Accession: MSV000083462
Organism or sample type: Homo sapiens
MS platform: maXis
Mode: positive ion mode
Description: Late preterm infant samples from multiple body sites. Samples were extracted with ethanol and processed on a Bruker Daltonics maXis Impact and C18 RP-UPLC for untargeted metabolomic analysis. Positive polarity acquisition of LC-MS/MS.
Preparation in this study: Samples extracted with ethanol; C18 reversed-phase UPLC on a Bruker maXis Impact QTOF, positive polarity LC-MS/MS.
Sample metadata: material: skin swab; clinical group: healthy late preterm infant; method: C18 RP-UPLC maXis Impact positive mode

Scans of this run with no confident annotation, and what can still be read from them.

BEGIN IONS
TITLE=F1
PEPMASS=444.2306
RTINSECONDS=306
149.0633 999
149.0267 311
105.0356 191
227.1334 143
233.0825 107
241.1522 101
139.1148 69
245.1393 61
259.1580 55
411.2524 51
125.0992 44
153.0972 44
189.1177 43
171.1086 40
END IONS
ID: Precursor loses C8H13NO5 to 241.1522. Candidate ion formulas, none certain: C24H34N3O3S+ (score 0.09, explains 85%).

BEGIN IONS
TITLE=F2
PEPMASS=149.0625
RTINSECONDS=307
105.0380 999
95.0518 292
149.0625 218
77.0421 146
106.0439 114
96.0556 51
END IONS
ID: Candidate ion formulas, none certain: C6H13O2S+ (score 0.38, explains 78%).

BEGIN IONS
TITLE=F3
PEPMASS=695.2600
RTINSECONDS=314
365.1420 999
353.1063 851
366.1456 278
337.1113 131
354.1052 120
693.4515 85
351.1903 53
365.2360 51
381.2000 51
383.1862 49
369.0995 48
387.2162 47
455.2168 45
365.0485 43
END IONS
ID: Candidate ion formulas, none certain: C27H43N4O17+ (score 0.09, explains 95%).

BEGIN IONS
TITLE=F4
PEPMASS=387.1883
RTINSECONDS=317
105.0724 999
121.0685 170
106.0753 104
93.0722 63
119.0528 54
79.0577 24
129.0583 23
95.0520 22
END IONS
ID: Ion formula probably C19H28N2NaO5+. Another ion of the same compound would help confirm this. Much of the strong signal is not assigned to this ion.

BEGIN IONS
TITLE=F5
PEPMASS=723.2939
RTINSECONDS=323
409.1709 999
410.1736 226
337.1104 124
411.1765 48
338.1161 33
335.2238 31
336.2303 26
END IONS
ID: Candidate ion formulas, none certain: C29H47N4O17+ (score 0.11, explains 97%).

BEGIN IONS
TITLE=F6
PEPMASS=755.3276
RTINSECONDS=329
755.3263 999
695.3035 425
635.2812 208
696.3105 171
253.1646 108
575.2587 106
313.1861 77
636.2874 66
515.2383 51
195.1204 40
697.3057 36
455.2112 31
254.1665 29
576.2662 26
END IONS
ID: Precursor loses C2H4O2 to 695.3035, C6H12O6 to 575.2587.

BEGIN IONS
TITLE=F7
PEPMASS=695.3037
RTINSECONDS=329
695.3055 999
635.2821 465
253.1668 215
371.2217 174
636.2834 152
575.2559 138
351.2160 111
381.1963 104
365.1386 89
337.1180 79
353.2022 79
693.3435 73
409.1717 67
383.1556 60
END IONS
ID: Precursor loses C2H4O2 to 635.2821.

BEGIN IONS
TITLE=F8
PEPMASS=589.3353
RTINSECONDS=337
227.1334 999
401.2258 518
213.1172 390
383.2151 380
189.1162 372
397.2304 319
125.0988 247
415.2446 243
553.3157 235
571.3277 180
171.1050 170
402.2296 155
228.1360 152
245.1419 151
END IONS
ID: Precursor loses H2O to 571.3277, 2 H2O to 553.3157.
